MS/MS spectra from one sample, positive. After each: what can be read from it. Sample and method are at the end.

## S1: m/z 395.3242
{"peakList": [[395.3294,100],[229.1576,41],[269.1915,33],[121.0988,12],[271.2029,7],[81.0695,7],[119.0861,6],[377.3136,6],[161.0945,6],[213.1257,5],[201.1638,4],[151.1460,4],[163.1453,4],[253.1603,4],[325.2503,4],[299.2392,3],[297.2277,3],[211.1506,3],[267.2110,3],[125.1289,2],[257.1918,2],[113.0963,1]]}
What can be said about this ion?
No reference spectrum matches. Formula: undetermined. Mass differences fit H2O to 377.3136. Low-mass fragments fit 119.0861 C9H11+, 81.0695 C6H9+. Elutes at 9.0 min.

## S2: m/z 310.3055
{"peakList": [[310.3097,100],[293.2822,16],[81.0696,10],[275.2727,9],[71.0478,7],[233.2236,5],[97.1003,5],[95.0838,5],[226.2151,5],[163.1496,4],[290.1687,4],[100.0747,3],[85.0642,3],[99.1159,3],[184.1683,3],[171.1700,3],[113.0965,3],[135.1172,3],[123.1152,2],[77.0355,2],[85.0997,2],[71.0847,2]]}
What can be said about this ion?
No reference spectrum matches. Formula: undetermined. Low-mass fragments fit 99.1159 C7H15+, 97.1003 C7H13+, 81.0696 C6H9+, 71.0847 C5H11+. Elutes at 9.1 min.

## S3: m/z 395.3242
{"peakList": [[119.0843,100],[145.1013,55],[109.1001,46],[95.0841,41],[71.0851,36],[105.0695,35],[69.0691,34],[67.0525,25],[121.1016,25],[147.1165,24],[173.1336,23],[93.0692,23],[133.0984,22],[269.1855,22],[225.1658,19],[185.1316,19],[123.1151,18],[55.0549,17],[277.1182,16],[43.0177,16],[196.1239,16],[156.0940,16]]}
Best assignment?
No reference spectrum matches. Ranked ion formulas (unconfirmed): C23H43N2O3+, score 0.18. Low-mass fragments fit 147.1165 C11H15+, 145.1013 C11H13+, 121.1016 C9H13+, 105.0695 C8H9+, 93.0692 C7H9+, 71.0851 C5H11+, 69.0691 C5H9+, 55.0549 C4H7+. Elutes at 9.0 min.

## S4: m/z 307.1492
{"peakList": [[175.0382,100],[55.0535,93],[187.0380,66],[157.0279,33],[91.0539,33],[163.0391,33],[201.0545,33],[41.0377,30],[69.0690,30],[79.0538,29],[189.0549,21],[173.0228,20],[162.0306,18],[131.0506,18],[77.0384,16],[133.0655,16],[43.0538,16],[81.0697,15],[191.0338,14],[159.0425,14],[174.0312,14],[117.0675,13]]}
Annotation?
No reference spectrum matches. Formula: undetermined. Low-mass fragments fit 91.0539 C7H7+, 81.0697 C6H9+, 79.0538 C6H7+, 77.0384 C6H5+, 69.0690 C5H9+, 55.0535 C4H7+, 43.0538 C3H7+, 41.0377 C3H5+. Possible markers: 91.0539 (benzyl or tropylium). Elutes at 9.1 min.

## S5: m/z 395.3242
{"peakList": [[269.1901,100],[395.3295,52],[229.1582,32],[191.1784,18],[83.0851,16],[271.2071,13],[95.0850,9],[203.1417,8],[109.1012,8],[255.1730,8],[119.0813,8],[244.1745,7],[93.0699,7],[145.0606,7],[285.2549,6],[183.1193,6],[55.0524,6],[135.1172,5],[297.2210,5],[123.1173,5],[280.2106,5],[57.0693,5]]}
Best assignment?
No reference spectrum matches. Ranked ion formulas (unconfirmed): C23H43N2O3+, score 0.10. Low-mass fragments fit 135.1172 C10H15+, 123.1173 C9H15+, 109.1012 C8H13+, 95.0850 C7H11+, 93.0699 C7H9+, 83.0851 C6H11+. Elutes at 9.0 min.

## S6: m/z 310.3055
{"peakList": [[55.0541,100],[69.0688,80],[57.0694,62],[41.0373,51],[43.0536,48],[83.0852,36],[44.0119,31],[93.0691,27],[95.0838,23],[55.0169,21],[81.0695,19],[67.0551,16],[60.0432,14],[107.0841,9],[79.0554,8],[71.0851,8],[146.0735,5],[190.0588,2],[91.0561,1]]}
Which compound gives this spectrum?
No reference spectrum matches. Formula: undetermined. Low-mass fragments fit 93.0691 C7H9+, 83.0852 C6H11+, 81.0695 C6H9+, 69.0688 C5H9+, 57.0694 C4H9+, 55.0541 C4H7+, 55.0169 C3H3O+, 43.0536 C3H7+. Elutes at 9.1 min.

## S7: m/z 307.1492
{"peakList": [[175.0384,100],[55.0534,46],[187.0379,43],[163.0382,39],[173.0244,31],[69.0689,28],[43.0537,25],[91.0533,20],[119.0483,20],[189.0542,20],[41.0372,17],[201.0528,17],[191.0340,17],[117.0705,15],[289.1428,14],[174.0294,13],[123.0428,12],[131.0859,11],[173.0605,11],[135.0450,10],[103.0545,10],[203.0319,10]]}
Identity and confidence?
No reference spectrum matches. Formula: undetermined. Low-mass fragments fit 131.0859 C10H11+, 117.0705 C9H9+, 103.0545 C8H7+, 69.0689 C5H9+, 55.0534 C4H7+, 43.0537 C3H7+. Elutes at 9.2 min.

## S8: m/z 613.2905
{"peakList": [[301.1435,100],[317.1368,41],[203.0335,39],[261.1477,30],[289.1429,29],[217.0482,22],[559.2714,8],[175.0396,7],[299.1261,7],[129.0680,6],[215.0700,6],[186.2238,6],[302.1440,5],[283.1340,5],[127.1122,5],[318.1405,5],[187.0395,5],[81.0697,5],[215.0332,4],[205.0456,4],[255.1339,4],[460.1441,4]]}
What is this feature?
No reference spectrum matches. Ranked ion formulas (unconfirmed): C34H46O8P+, score 0.18. Elutes at 9.1 min.

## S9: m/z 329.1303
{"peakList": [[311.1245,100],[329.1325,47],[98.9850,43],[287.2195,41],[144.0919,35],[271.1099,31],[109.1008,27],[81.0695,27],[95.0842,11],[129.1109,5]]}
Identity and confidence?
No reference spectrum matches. Formula: undetermined. Low-mass fragments fit 109.1008 C8H13+, 81.0695 C6H9+. Elutes at 9.1 min.

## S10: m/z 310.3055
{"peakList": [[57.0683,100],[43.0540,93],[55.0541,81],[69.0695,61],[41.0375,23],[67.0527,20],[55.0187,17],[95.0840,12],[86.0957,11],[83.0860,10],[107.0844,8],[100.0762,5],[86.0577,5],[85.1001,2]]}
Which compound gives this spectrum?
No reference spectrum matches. Formula: undetermined. Low-mass fragments fit 100.0762 C5H10NO+, 86.0957 C5H12N+, 83.0860 C6H11+, 69.0695 C5H9+, 55.0541 C4H7+, 55.0187 C3H3O+, 43.0540 C3H7+, 41.0375 C3H5+. Elutes at 9.1 min.

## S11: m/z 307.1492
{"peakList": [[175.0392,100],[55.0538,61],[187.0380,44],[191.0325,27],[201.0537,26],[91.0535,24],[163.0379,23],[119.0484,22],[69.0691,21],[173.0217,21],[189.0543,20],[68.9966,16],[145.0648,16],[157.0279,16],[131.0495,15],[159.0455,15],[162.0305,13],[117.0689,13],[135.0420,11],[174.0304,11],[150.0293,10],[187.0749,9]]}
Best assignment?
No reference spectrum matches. Formula: undetermined. Low-mass fragments fit 91.0535 C7H7+, 69.0691 C5H9+, 55.0538 C4H7+. Possible markers: 91.0535 (benzyl or tropylium). Elutes at 9.0 min.

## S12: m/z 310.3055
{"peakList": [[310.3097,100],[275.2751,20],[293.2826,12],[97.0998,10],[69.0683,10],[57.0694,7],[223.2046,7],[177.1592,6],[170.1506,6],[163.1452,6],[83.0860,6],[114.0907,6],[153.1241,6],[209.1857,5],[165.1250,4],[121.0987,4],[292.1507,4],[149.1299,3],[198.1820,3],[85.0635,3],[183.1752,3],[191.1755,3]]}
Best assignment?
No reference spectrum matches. Formula: undetermined. Low-mass fragments fit 83.0860 C6H11+, 57.0694 C4H9+. Elutes at 9.1 min.

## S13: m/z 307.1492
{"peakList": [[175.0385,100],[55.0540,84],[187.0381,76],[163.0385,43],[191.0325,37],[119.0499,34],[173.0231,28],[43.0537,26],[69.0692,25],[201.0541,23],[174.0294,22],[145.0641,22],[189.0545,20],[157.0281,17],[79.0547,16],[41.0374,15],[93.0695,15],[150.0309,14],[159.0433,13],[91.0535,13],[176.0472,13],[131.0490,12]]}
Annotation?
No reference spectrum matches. Formula: undetermined. Low-mass fragments fit 93.0695 C7H9+, 91.0535 C7H7+, 79.0547 C6H7+, 69.0692 C5H9+, 55.0540 C4H7+, 43.0537 C3H7+, 41.0374 C3H5+. Elutes at 9.1 min.

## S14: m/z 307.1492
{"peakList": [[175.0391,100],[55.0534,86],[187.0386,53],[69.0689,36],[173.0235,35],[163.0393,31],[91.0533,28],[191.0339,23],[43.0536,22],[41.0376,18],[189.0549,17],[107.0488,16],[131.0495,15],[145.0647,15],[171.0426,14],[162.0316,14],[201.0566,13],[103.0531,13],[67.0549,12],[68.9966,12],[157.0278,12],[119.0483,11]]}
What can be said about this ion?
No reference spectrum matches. Formula: undetermined. Low-mass fragments fit 69.0689 C5H9+, 67.0549 C5H7+, 55.0534 C4H7+, 43.0536 C3H7+, 41.0376 C3H5+. Elutes at 9.1 min.

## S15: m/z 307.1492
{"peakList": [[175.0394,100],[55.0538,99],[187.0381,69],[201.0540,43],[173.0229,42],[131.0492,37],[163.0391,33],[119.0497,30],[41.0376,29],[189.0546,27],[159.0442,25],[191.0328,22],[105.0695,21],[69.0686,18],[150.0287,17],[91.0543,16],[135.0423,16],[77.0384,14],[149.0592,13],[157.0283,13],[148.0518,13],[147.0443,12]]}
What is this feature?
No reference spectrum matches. Formula: undetermined. Low-mass fragments fit 105.0695 C8H9+, 91.0543 C7H7+, 77.0384 C6H5+, 55.0538 C4H7+, 41.0376 C3H5+. Possible markers: 91.0543 (benzyl or tropylium). Elutes at 9.0 min.

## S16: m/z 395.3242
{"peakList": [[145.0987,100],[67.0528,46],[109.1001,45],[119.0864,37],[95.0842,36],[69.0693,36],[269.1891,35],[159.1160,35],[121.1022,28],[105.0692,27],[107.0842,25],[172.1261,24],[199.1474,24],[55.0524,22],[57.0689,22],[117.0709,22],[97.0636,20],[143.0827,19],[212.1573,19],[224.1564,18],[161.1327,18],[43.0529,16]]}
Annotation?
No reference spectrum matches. Formula: undetermined. Low-mass fragments fit 161.1327 C12H17+, 159.1160 C12H15+, 119.0864 C9H11+, 105.0692 C8H9+, 69.0693 C5H9+, 57.0689 C4H9+. Elutes at 9.0 min.

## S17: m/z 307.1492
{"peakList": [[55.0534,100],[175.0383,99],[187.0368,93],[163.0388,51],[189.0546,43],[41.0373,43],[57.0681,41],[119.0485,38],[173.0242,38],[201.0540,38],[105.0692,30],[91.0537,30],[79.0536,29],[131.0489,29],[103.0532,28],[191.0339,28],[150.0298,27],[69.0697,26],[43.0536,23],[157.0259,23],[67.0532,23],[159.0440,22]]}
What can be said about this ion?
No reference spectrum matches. Formula: undetermined. Low-mass fragments fit 105.0692 C8H9+, 91.0537 C7H7+, 79.0536 C6H7+, 69.0697 C5H9+, 55.0534 C4H7+, 43.0536 C3H7+. Possible markers: 91.0537 (benzyl or tropylium). Elutes at 9.0 min.

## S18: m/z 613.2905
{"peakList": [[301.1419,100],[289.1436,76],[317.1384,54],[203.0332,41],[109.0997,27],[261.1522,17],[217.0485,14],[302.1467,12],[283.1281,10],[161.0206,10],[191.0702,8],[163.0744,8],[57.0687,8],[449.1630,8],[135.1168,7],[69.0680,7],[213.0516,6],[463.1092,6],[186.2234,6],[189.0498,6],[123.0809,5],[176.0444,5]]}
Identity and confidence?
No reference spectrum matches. Formula: undetermined. Low-mass fragments fit 135.1168 C10H15+, 123.0809 C8H11O+, 57.0687 C4H9+. Elutes at 9.2 min.

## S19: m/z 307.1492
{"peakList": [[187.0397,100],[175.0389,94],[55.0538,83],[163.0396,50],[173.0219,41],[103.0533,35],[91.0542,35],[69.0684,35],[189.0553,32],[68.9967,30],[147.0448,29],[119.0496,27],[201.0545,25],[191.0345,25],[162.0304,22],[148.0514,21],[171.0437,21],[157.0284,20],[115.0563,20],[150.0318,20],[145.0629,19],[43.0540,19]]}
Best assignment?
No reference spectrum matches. Formula: undetermined. Low-mass fragments fit 91.0542 C7H7+, 55.0538 C4H7+, 43.0540 C3H7+. Possible markers: 91.0542 (benzyl or tropylium). Elutes at 9.0 min.

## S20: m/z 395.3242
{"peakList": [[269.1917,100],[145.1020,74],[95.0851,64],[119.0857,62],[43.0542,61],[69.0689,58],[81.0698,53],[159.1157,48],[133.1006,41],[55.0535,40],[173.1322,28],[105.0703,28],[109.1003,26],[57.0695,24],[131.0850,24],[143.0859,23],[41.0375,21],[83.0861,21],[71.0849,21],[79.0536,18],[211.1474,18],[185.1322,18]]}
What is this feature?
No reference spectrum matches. Formula: undetermined. Low-mass fragments fit 145.1020 C11H13+, 133.1006 C10H13+, 119.0857 C9H11+, 95.0851 C7H11+, 81.0698 C6H9+, 69.0689 C5H9+, 55.0535 C4H7+, 43.0542 C3H7+. Elutes at 8.9 min.

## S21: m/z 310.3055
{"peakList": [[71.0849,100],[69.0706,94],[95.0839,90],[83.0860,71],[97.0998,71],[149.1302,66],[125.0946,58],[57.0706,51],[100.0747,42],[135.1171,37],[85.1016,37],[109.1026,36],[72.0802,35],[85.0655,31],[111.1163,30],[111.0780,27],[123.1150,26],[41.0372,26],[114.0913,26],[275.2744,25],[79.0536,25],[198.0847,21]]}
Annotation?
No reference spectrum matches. Formula: undetermined. Low-mass fragments fit 85.1016 C6H13+, 85.0655 C5H9O+, 83.0860 C6H11+, 79.0536 C6H7+, 72.0802 C4H10N+, 71.0849 C5H11+, 69.0706 C5H9+, 57.0706 C4H9+. Elutes at 9.1 min.

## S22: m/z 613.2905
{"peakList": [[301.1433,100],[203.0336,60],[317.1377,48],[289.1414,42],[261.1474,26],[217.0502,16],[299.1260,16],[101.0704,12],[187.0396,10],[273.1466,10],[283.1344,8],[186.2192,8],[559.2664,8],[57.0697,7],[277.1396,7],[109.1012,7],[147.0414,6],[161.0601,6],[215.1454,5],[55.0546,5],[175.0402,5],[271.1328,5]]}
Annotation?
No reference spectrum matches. Formula: undetermined. Low-mass fragments fit 109.1012 C8H13+, 101.0704 C4H9N2O+, 57.0697 C4H9+, 55.0546 C4H7+. Elutes at 9.0 min.

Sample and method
Organism: Penicillium atrosanguineum
Instrument: 6545 Q-TOF LC/MS
Preparation in this study: Fungal culture extracts analysed by LC-MS on an Agilent 6545 Q-TOF.
Data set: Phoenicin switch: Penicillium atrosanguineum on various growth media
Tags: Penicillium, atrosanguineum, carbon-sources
